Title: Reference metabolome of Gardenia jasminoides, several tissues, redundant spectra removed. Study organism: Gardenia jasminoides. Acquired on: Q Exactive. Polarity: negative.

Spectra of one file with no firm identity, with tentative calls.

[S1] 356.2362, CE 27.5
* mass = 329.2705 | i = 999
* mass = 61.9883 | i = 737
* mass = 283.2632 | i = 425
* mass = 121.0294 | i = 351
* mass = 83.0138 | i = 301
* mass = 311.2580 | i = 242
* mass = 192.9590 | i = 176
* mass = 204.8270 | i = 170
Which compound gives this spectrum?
Low-mass fragments fit 121.0294 C7H5O2-, 83.0138 C4H3O2-. Formula: undetermined. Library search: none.

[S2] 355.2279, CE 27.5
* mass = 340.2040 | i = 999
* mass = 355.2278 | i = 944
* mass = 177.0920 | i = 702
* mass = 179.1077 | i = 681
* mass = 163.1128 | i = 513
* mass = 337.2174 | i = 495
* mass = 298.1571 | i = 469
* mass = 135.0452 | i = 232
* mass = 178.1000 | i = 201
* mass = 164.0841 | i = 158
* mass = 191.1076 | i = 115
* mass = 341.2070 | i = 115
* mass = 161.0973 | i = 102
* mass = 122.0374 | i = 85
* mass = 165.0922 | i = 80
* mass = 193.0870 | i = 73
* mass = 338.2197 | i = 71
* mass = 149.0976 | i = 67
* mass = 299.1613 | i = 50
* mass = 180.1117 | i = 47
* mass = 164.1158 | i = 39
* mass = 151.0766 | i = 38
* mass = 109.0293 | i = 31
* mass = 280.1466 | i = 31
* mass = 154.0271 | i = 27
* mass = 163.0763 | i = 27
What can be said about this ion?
Ion C23H31O3-, likely [M-H]- of C23H32O3; structure open.
Annotated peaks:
355.2278 precursor
337.2174 C23H29O2-
193.0870 C11H13O3-
191.1076 C12H15O2-
179.1077 C11H15O2-
178.1000 C11H14O2-•
177.0920 C11H13O2-
165.0922 C10H13O2-
164.0841 C10H12O2-•
163.1128 C11H15O-
161.0973 C11H13O-
149.0976 C10H13O-
135.0452 C8H7O2-

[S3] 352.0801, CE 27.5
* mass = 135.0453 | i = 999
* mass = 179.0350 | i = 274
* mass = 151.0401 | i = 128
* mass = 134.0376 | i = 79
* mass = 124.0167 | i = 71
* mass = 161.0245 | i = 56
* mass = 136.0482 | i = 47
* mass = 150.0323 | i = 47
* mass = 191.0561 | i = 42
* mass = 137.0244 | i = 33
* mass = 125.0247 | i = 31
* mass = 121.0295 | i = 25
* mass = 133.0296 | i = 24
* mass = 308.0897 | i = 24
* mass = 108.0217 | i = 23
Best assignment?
Low-mass fragments fit 151.0401 C8H7O3-. Tentative formulas, best first: C12H19NO9P-, score 0.45; C17H13F3NO4-, score 0.35. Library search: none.

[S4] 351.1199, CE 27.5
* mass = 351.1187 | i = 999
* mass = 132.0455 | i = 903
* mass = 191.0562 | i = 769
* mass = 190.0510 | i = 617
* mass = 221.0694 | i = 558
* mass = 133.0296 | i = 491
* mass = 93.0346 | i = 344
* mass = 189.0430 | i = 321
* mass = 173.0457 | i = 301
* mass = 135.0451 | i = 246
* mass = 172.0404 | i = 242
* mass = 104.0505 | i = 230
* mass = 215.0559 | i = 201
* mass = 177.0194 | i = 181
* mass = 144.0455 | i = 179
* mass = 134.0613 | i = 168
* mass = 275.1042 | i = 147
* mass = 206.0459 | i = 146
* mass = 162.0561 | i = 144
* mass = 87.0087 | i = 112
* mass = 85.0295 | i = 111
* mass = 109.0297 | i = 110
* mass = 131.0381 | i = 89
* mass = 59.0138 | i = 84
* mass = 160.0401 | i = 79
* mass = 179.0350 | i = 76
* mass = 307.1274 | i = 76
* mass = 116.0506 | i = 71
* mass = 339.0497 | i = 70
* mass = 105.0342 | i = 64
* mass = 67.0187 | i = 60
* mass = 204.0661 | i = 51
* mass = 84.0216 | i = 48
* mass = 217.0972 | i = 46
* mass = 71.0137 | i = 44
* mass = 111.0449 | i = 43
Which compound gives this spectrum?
Ion C16H19N2O7-, likely [M-H]- of C16H20N2O7; structure open.
Annotated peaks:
351.1187 precursor
275.1042 C14H15N2O4-
221.0694 C11H11NO4-•
215.0559 C9H11O6-
206.0459 C10H8NO4-
204.0661 C11H10NO3-
191.0562 C7H11O6-
190.0510 C10H8NO3-
189.0430 C10H7NO3-•
179.0350 C9H7O4-
177.0194 C9H5O4-
173.0457 C7H9O5-
172.0404 C10H6NO2-
162.0561 C9H8NO2-
160.0401 C9H6NO2-
144.0455 C9H6NO-
135.0451 C8H7O2-
134.0613 C8H8NO-
133.0296 C8H5O2-
132.0455 C8H6NO-
116.0506 C8H6N-
111.0449 C6H7O2-
109.0297 C6H5O2-
105.0342 C7H5O-
104.0505 C7H6N-
93.0346 C6H5O-
87.0087 C3H3O3-
85.0295 C4H5O2-
71.0137 C3H3O2-
67.0187 C4H3O-
59.0138 C2H3O2-

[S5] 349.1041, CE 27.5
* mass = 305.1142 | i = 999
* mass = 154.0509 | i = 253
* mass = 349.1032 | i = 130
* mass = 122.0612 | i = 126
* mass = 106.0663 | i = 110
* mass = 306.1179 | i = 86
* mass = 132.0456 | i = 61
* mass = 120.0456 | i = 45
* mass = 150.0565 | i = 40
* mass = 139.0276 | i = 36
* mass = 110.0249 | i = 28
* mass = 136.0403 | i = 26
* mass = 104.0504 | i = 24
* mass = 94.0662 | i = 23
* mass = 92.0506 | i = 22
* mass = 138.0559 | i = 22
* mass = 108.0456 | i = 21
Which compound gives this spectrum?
Ion C16H17N2O7-, likely [M-H]- of C16H18N2O7; structure open.
Annotated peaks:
349.1032 precursor
305.1142 C15H17N2O5-
154.0509 C7H8NO3-
150.0565 C8H8NO2-
132.0456 C8H6NO-
122.0612 C7H8NO-
120.0456 C7H6NO-
106.0663 C7H8N-

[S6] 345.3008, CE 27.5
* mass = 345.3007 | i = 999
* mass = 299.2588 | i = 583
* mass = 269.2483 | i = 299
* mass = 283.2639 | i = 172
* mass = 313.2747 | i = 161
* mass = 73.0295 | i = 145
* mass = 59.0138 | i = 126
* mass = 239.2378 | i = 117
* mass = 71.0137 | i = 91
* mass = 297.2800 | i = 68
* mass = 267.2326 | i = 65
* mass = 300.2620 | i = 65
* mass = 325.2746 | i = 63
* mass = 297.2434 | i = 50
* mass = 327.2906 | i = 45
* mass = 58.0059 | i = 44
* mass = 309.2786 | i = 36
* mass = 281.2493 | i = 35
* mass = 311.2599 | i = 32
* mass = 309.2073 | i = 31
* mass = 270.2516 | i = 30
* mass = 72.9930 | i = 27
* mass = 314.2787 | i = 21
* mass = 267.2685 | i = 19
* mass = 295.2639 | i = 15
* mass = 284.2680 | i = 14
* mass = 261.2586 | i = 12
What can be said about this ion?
Ion C20H41O4-, likely [M-H]- of C20H42O4; structure open.
Annotated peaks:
345.3007 precursor
327.2906 C20H39O3-
313.2747 C19H37O3-
311.2599 C19H35O3-
297.2800 C19H37O2-
297.2434 C18H33O3-
283.2639 C18H35O2-
281.2493 C18H33O2-
269.2483 C17H33O2-
267.2326 C17H31O2-
239.2378 C16H31O-
73.0295 C3H5O2-
72.9930 C2HO3-
71.0137 C3H3O2-
59.0138 C2H3O2-
Ranked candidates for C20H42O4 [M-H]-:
CC(CO)CCCC(C)CCCC(C)CCCC(C)(O)C(O)CO (in silico) 5%
icosane-1,3,4,14-tetrol, CCCCCCC(O)CCCCCCCCCC(O)C(O)CCO 4%
CC(O)C(O)C(O)CCCCCCCCCCCCCCCCO (in silico) 3%
not listed 88%

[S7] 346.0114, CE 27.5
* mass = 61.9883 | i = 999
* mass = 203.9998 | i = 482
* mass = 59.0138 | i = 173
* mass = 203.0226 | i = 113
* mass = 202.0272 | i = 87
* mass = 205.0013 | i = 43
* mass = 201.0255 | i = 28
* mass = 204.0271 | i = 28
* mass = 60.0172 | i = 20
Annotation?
Low-mass fragments fit 59.0138 C2H3O2-. Formula: undetermined. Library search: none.

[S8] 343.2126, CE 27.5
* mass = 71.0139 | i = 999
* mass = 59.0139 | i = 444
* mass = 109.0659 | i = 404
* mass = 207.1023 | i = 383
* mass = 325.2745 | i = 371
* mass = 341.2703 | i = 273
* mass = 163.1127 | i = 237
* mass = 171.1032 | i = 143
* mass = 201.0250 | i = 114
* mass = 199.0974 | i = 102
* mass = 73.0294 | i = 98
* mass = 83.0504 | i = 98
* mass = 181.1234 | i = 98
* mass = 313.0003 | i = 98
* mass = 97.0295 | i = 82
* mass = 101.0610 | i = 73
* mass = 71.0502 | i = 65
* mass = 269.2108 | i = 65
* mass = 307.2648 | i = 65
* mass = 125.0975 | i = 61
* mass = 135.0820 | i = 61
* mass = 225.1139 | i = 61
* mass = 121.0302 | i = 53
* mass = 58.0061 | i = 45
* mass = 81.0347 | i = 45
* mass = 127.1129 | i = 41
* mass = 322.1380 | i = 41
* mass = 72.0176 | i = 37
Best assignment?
Best ion formula, uncertain: C18H31O6-.
Annotated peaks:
225.1139 C12H17O4-
199.0974 C10H15O4-
181.1234 C11H17O2-
171.1032 C9H15O3-
163.1127 C11H15O-
135.0820 C9H11O-
127.1129 C8H15O-
125.0975 C8H13O-
121.0302 C7H5O2-
109.0659 C7H9O-
101.0610 C5H9O2-
97.0295 C5H5O2-
83.0504 C5H7O-
81.0347 C5H5O-
73.0294 C3H5O2-
71.0502 C4H7O-
71.0139 C3H3O2-
59.0139 C2H3O2-

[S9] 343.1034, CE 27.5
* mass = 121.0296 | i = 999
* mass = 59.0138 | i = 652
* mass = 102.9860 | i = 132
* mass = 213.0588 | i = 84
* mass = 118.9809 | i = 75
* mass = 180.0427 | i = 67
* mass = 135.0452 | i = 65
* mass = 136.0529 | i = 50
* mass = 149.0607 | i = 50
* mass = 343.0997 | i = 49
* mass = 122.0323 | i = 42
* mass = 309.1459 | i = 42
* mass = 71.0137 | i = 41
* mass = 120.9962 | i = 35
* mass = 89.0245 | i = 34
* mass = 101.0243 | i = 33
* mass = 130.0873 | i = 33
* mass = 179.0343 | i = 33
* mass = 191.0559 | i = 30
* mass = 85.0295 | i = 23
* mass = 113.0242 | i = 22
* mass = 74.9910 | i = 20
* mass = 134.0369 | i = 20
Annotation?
Ion C15H19O9-, likely [M-H]- of C15H20O9; structure open.
Annotated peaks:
149.0607 C9H9O2-
135.0452 C8H7O2-
121.0296 C7H5O2-
71.0137 C3H3O2-
59.0138 C2H3O2-

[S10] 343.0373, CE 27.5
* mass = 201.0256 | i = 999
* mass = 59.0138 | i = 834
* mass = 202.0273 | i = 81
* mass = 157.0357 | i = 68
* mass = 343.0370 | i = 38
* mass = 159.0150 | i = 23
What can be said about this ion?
Low-mass fragments fit 59.0138 C2H3O2-. Tentative formulas, best first: C14H10F3N2O3S-, score 0.27. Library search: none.

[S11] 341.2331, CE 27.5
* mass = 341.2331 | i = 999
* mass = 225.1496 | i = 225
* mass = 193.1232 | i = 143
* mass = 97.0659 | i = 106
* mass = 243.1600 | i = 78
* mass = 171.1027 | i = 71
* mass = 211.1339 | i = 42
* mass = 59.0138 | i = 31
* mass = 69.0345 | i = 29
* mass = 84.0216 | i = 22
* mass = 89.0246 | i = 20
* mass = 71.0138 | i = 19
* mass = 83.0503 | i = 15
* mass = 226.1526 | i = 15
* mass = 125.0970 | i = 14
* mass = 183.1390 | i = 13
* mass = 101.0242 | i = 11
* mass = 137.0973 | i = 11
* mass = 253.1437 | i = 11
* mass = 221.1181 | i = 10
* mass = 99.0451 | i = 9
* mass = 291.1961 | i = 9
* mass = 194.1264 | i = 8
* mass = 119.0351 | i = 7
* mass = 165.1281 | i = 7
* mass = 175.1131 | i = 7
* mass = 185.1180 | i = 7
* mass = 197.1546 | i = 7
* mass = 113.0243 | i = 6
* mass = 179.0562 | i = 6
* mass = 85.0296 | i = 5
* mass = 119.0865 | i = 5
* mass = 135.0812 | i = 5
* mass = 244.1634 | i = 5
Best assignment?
A weak lead: FA 18:2;O3 methyl ester, C19H34O5, [M-H]-.
Annotated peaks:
341.2331 precursor
243.1600 C13H23O4-
225.1496 C13H21O3-
211.1339 C12H19O3-
193.1232 C12H17O2-
183.1390 C11H19O2-
171.1027 C9H15O3-
137.0973 C9H13O-
125.0970 C8H13O-
101.0242 C4H5O3-
99.0451 C5H7O2-
97.0659 C6H9O-
89.0246 C3H5O3-
83.0503 C5H7O-
71.0138 C3H3O2-
69.0345 C4H5O-
59.0138 C2H3O2-

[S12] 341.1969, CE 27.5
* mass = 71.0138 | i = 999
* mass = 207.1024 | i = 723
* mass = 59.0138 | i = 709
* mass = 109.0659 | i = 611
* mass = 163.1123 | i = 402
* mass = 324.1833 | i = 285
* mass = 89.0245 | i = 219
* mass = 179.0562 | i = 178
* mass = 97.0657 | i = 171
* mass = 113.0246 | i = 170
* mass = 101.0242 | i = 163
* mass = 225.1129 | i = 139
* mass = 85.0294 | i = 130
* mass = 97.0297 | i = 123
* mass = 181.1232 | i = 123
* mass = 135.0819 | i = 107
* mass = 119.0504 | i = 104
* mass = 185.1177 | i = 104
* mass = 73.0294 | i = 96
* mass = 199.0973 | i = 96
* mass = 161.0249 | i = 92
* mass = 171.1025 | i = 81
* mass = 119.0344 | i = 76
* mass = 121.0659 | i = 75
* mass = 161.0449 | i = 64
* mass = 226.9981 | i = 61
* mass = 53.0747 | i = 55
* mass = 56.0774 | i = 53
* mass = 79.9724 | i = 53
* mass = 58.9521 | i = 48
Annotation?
Ion C18H29O6-, likely [M-H]- of C18H30O6; structure open.
Annotated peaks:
225.1129 C12H17O4-
207.1024 C12H15O3-
199.0973 C10H15O4-
181.1232 C11H17O2-
179.0562 C6H11O6-
171.1025 C9H15O3-
163.1123 C11H15O-
161.0249 C9H5O3-
135.0819 C9H11O-
121.0659 C8H9O-
119.0504 C8H7O-
119.0344 C4H7O4-
113.0246 C5H5O3-
109.0659 C7H9O-
101.0242 C4H5O3-
97.0657 C6H9O-
97.0297 C5H5O2-
89.0245 C3H5O3-
85.0294 C4H5O2-
73.0294 C3H5O2-
71.0138 C3H3O2-
59.0138 C2H3O2-

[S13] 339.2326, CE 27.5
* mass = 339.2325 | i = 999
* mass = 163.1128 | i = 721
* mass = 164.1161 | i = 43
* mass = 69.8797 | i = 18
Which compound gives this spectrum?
Tentatively 2,2`-Methylenebis(6-tert-butyl-p-cresol), Cc1cc(Cc2cc(C)cc(C(C)(C)C)c2O)c(O)c(C(C)(C)C)c1 or a related isomer (C23H32O2, [M-H]-).
Annotated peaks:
339.2325 precursor
163.1128 C11H15O-
Ranked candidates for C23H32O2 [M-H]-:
2,2`-Methylenebis(6-tert-butyl-p-cresol), Cc1cc(Cc2cc(C)cc(C(C)(C)C)c2O)c(O)c(C(C)(C)C)c1 48%
2-[(2-hydroxy-5-pentylphenyl)methyl]-4-pentylphenol, CCCCCc1ccc(O)c(Cc2cc(CCCCC)ccc2O)c1 3%
CCCCc1ccc(C)c(Cc2c(C)ccc(CCCC)c2O)c1O 3%
not listed 46%

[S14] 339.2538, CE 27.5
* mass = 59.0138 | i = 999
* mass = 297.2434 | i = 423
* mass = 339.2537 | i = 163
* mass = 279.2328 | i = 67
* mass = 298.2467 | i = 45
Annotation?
Tentatively 8-acetyloxyoctadec-9-enoic acid, CCCCCCCCC=CC(CCCCCCC(=O)O)OC(C)=O or a related isomer (C20H36O4, [M-H]-). Likely class: Fatty Acyls.
Annotated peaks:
339.2537 precursor
297.2434 C18H33O3-
279.2328 C18H31O2-
59.0138 C2H3O2-
Ranked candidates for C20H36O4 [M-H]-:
8-acetyloxyoctadec-9-enoic acid, CCCCCCCCC=CC(CCCCCCC(=O)O)OC(C)=O 18%
12-acetyloxyoctadec-9-enoic acid, CCCCCCC(CC=CCCCCCCCC(=O)O)OC(C)=O 14%
10-acetyloxyoctadec-8-enoic acid, CCCCCCCCC(C=CCCCCCCC(=O)O)OC(C)=O 9%
9-acetyloxyoctadec-12-enoic acid, CCCCCC=CCCC(CCCCCCCC(=O)O)OC(C)=O 6%
2-acetyloxyoctadec-9-enoic acid, CCCCCCCCC=CCCCCCCC(OC(C)=O)C(=O)O 6%
not listed 47%

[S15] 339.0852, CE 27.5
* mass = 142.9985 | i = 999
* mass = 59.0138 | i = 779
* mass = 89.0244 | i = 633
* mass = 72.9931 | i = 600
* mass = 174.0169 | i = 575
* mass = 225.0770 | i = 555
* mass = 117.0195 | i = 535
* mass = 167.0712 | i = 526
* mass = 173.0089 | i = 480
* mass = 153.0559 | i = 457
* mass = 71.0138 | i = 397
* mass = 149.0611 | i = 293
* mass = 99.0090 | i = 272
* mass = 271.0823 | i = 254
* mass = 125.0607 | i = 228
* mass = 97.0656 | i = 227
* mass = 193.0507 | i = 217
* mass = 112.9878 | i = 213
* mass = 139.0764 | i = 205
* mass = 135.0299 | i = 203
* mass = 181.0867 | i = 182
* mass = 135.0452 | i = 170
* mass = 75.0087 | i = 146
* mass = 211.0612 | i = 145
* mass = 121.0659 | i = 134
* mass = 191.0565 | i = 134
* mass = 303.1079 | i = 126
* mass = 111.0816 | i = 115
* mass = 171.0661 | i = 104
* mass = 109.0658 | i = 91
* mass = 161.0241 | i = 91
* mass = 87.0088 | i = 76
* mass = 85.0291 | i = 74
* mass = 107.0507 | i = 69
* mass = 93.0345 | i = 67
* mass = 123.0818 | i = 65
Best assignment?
Tentative formulas, best first: C12H20O9P-, score 0.77. If right, neutral C12H21O9P, [M-H]-. If C12H20O9P-: fragment formulas: 225.0770 C11H13O5-, 211.0612 C10H11O5-, 193.0507 C10H9O4-, 191.0565 C7H11O6-, 181.0867 C10H13O3-, 173.0089 C6H5O6-, 171.0661 C8H11O4-, 167.0712 C9H11O3-, 161.0241 C9H5O3-, 153.0559 C8H9O3-, 149.0611 C9H9O2-, 142.9985 C5H3O5-, 139.0764 C8H11O2-, 135.0452 C8H7O2-, 135.0299 C4H7O5-, 125.0607 C7H9O2-, 123.0818 C8H11O-, 121.0659 C8H9O-, 117.0195 C4H5O4-, 112.9878 C4HO4-, 111.0816 C7H11O-, 109.0658 C7H9O-, 107.0507 C7H7O-, 99.0090 C4H3O3-, 97.0656 C6H9O-, 93.0345 C6H5O-, 89.0244 C3H5O3-, 87.0088 C3H3O3-, 85.0291 C4H5O2-, 75.0087 C2H3O3-, 72.9931 C2HO3-, 71.0138 C3H3O2-, 59.0138 C2H3O2-. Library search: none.

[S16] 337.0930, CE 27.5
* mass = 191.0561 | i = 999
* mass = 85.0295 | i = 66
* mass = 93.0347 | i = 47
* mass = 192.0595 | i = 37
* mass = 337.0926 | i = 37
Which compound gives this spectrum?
Ion C16H17O8-, likely [M-H]- of C16H18O8; structure open. Likely class: Organooxygen compounds.
Annotated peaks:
337.0926 precursor
191.0561 C7H11O6-
93.0347 C6H5O-
85.0295 C4H5O2-
Ranked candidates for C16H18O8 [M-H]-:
O=C(C=Cc1ccc(O)cc1)OC1CC(O)(C(=O)O)CC(O)C1O 30%
O=C(C=Cc1ccc(O)cc1)OC1(C(=O)O)CC(O)C(O)C(O)C1 17%
O=C(C=Cc1ccc(O)cc1)OC(=O)C1(O)CC(O)C(O)C(O)C1 12%
not listed 41%
